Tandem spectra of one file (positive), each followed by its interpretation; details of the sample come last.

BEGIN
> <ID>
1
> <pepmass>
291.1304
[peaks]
273.121 : 1000 [C15H17N2O3+] / 227.116 : 385 [C14H15N2O+] / 245.126 : 256 [C14H17N2O2+] / 199.121 : 183 [C13H15N2+] / 186.114 : 168 / 214.107 : 163 [C10H16NO4+] / 274.117 : 148 / 291.131 : 120 [C15H19N2O4+ (precursor)] / 246.131 : 62 / 228.115 : 54
END
Best ion formula, uncertain: C15H19N2O4+. A better scan would help confirm this. (p = 0.56). tR 2.0 min.

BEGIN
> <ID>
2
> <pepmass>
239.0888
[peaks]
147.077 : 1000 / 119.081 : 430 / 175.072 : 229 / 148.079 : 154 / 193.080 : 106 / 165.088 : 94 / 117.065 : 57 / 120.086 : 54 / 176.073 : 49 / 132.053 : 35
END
Composition C12H15O5+; not identified further. A better scan would help confirm this. Much of the strong signal is not assigned to this ion. tR 2.7 min.

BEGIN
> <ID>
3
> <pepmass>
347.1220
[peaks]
241.095 : 1000 / 226.085 : 582 [C14H12NO2+] / 287.102 : 454 [C15H15N2O4+] / 208.055 : 437 / 269.092 : 372 [C15H13N2O3+] / 268.091 : 353 / 242.100 : 321 / 182.079 : 272 / 347.121 : 270 [C17H19N2O6+ (precursor)] / 256.093 : 258
END
Best ion formula, uncertain: C17H19N2O6+. (p = 0.61). tR 2.8 min.

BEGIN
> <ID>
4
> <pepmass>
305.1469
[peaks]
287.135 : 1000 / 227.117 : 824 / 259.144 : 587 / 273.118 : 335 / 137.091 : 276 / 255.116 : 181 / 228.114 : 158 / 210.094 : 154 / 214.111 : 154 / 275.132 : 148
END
Best ion formula, uncertain: C16H21N2O4+. A better scan would help confirm this. tR 2.8 min.

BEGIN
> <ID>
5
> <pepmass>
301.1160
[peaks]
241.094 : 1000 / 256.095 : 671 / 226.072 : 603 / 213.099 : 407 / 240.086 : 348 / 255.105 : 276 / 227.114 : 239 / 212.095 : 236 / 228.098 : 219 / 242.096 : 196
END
Composition C16H17N2O4+; not identified further. A better scan would help confirm this. tR 3.3 min.

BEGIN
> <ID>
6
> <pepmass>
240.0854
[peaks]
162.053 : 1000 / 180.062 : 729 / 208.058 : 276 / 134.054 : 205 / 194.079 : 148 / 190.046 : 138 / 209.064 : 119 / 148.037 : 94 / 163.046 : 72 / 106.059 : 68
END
Best ion formula, uncertain: C11H14NO5+. A better scan would help confirm this. tR 3.4 min.

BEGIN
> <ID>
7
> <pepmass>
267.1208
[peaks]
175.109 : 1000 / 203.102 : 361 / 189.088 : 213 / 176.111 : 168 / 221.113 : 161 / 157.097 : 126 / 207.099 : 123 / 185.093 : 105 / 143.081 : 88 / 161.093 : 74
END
Best ion formula, uncertain: C14H19O5+. Much of the strong signal is not assigned to this ion. tR 3.4 min.

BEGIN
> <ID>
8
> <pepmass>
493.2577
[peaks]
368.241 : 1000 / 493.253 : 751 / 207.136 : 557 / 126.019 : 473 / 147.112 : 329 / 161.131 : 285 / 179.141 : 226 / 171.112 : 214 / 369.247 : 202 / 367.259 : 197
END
Fragments with one fitting formula: 126.019 C5H4NO3+. tR 3.6 min.

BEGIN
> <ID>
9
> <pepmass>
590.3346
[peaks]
251.176 : 1000 / 500.284 : 669 / 269.190 : 632 / 220.061 : 545 [C11H10NO4+] / 126.018 : 543 [C5H4NO3+] / 253.189 : 530 / 238.069 : 527 / 518.285 : 470 / 375.269 : 424 / 248.094 : 387 [C10H18NO4S+]
END
Best ion formula, uncertain: C29H52NO9S+. (p = 0.56). tR 3.7 min.

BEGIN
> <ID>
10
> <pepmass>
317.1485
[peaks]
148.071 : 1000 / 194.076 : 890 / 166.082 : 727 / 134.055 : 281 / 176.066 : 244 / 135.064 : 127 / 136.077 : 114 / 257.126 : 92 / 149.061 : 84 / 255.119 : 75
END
Likely formula C17H20N2O4 ([M+H]+, ion C17H21N2O4+). Much of the strong signal is not assigned to this ion. tR 3.7 min.

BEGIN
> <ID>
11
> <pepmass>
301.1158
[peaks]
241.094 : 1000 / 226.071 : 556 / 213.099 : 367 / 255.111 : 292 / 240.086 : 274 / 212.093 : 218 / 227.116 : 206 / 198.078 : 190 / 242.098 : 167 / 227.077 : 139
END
Likely formula C16H16N2O4 ([M+H]+, ion C16H17N2O4+). Much of the strong signal is not assigned to this ion. tR 3.7 min.

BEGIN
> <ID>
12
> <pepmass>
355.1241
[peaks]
323.097 : 1000 [C16H16N2NaO4+] / 255.111 : 344 / 279.106 : 253 / 256.117 : 247 [C12H18NO5+] / 331.099 : 193 / 324.099 : 169 / 227.117 : 142 / 241.084 : 133 / 325.110 : 130 / 297.117 : 123
END
Likely formula C17H20N2O5 ([M+Na]+, ion C17H20N2NaO5+). Another ion of the same compound would help confirm this. (p = 0.74). tR 3.7 min.

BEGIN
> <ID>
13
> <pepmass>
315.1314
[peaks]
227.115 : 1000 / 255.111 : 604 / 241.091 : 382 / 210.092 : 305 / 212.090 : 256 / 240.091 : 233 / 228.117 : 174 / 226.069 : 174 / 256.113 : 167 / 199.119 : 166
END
Likely formula C17H18N2O4 ([M+H]+, ion C17H19N2O4+). tR 3.8 min.

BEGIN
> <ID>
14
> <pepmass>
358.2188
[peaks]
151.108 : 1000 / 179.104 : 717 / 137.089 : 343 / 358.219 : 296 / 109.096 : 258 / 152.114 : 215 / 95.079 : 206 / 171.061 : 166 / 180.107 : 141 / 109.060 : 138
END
Best ion formula, uncertain: C18H32NO6+. The call may need more than this one scan. Much of the strong signal is not assigned to this ion. tR 3.8 min.

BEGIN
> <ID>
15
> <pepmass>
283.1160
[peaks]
237.111 : 1000 [C13H17O4+] / 213.070 : 608 / 223.092 : 153 / 147.071 : 122 / 149.094 : 118 / 195.060 : 117 / 265.113 : 111 / 225.073 : 106 [C11H13O5+] / 238.119 : 106 / 163.074 : 102 [C10H11O2+]
END
Best ion formula, uncertain: C14H19O6+. (p = 0.59). tR 3.8 min.
Ranked candidates for C14H18O6 [M+H]+: 0.10 5-oxo-5-(3,4,5-trimethoxyphenyl)pentanoic acid, COc1cc(C(=O)CCCC(=O)O)cc(OC)c1OC; 0.90 not listed

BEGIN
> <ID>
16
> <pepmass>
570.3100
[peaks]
236.057 : 1000 / 251.176 : 507 / 269.188 : 452 [C19H25O+] / 208.060 : 413 [C10H10NO4+] / 126.016 : 222 / 252.186 : 140 / 154.081 : 134 / 391.263 : 128 / 218.046 : 115 [C11H8NO4+] / 270.193 : 106
END
Best ion formula, uncertain: C29H48NO8S+. A better scan would help confirm this. (p = 0.78). tR 3.9 min.

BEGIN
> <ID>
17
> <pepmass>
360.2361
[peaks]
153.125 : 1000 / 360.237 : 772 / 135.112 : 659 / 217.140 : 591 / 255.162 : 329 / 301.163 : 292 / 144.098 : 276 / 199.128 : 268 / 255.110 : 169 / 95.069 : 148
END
Precursor loses C3H9N to 301.163. tR 4.0 min.

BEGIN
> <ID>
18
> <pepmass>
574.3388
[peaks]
253.191 : 1000 / 126.016 : 752 / 393.276 : 645 [C27H37O2+] / 502.292 : 584 / 236.055 : 568 [C11H10NO5+] / 271.205 : 411 [C19H27O+] / 208.060 : 397 [C10H10NO4+] / 211.148 : 369 [C16H19+] / 248.091 : 340 [C13H14NO4+] / 250.100 : 314
END
Likely formula C29H51NO8S ([M+H]+, ion C29H52NO8S+). Likely class: Steroids and steroid derivatives. A better scan would help confirm this. (p = 0.90). tR 4.0 min.

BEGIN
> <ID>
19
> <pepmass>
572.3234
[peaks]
253.193 : 1000 [C19H25+] / 126.018 : 861 [C5H4NO3+] / 271.208 : 726 [C16H31OS+] / 236.056 : 699 [C11H10NO5+] / 238.071 : 610 [C11H12NO5+] / 248.092 : 587 [C13H14NO4+] / 518.288 : 451 / 393.276 : 445 [C27H37O2+] / 251.175 : 440 / 269.187 : 427 [C19H25O+]
END
Best ion formula, uncertain: C29H50NO8S+. (p = 0.81). tR 4.0 min.

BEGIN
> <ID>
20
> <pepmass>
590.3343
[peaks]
253.195 : 1000 [C19H25+] / 271.201 : 759 / 251.178 : 756 [C19H23+] / 518.293 : 725 [C29H44NO5S+] / 238.073 : 666 [C8H16NO5S+] / 126.017 : 641 / 536.304 : 589 [C29H46NO6S+] / 395.288 : 487 / 500.275 : 434 / 375.263 : 433
END
Likely formula C29H51NO9S ([M+H]+, ion C29H52NO9S+). (p = 0.88). tR 4.0 min.

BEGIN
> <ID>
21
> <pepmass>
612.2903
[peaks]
612.289 : 1000 [C29H51KNO8S+ (precursor)] / 594.277 : 77 / 595.276 : 60 / 610.257 : 45 / 518.294 : 34 / 300.110 : 21 [C10H22NO7S+] / 267.181 : 20 [C12H27O6+] / 255.212 : 19 / 596.217 : 19 / 290.112 : 18
END
Best ion formula, uncertain: C29H51KNO8S+. Another ion of the same compound would help confirm this. (p = 0.54). tR 4.3 min.

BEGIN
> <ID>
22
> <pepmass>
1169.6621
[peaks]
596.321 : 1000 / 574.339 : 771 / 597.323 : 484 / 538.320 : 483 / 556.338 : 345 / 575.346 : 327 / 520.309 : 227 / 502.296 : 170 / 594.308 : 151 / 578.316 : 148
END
Best ion formula, uncertain: C58H102N2NaO16S2+. Another ion of the same compound would help confirm this. Much of the strong signal is not assigned to this ion. tR 4.3 min.

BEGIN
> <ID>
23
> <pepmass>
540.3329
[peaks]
255.208 : 1000 / 504.312 : 827 [C29H46NO4S+] / 248.093 : 821 / 126.017 : 746 [C5H4NO3+] / 253.193 : 719 [C19H25+] / 379.298 : 599 [C27H39O+] / 250.108 : 558 / 213.160 : 490 / 159.112 : 442 / 220.060 : 419 [C11H10NO4+]
END
Best ion formula, uncertain: C29H50NO6S+. (p = 0.63). tR 4.4 min.

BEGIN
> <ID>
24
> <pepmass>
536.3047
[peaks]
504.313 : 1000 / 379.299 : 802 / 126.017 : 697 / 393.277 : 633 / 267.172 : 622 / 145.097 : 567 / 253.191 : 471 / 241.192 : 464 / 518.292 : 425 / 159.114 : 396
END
Precursor loses H2O to 518.292. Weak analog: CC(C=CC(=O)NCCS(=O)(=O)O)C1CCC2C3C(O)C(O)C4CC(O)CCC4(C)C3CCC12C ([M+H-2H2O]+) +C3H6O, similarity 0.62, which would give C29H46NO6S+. tR 4.6 min.

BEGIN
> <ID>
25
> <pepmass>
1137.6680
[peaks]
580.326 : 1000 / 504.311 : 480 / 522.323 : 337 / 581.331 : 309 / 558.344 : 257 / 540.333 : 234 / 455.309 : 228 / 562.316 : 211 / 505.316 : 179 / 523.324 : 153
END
Best ion formula, uncertain: C58H102N2NaO14S2+. Much of the strong signal is not assigned to this ion. tR 4.7 min.

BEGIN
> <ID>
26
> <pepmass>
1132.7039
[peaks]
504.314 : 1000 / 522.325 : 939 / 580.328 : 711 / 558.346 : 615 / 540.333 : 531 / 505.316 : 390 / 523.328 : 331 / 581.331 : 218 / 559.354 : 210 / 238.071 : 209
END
Composition C58H106N3O14S2+; not identified further. Another ion of the same compound would help confirm this. Much of the strong signal is not assigned to this ion. tR 4.8 min.

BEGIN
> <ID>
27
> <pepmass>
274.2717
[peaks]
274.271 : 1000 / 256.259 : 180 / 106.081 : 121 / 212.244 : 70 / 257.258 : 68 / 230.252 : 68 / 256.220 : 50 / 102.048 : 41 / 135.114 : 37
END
Best ion formula, uncertain: C16H36NO2+. A better scan would help confirm this. tR 4.8 min.

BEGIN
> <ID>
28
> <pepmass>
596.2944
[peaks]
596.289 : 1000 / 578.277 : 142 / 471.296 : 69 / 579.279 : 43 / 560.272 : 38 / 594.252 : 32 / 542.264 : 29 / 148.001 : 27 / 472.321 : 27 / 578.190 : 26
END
Precursor loses 2 H2O to 560.272, 3 H2O to 542.264. tR 4.8 min.

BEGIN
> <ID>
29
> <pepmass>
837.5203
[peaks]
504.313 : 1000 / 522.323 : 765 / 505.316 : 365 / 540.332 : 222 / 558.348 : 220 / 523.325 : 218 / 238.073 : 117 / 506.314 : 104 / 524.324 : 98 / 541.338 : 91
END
Best ion formula, uncertain: C48H76NaO10+. The selected precursor is its M+2 isotope peak. tR 4.9 min.

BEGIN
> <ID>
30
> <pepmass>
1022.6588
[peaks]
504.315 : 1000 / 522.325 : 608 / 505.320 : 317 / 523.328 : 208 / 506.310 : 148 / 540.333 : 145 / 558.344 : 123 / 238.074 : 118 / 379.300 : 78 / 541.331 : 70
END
Best ion formula, uncertain: C56H93N3NaO12+. Another ion of the same compound would help confirm this. tR 4.9 min.

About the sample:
Source given for the study: animalia
Instrument: maXis
Preparation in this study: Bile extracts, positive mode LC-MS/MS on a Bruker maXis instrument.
Method: positive mode LC-MS/MS, maXis
Material: bile
Study: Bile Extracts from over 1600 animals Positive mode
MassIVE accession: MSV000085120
